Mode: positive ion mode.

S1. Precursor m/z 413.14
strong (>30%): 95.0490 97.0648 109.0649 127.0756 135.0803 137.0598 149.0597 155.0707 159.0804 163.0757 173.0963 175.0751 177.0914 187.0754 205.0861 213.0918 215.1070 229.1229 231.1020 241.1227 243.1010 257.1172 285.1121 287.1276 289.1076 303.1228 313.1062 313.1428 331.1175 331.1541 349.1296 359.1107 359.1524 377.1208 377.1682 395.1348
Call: Likely calcium adduct ion: CaC14H31NO8S+. A better scan would help confirm this. Eluted at 3.7 min.

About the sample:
Source given for the study: environmental samples
Instrument: Q Exactive
Preparation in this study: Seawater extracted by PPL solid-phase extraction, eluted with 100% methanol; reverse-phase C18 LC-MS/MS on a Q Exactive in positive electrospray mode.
Sample metadata: material: seawater dissolved organic matter; extract: PPL solid-phase extraction, methanol elution; method: C18 reverse phase, positive ESI, Q Exactive; latitude and longitude as deposited: 34.85 N, 121.51 W
Data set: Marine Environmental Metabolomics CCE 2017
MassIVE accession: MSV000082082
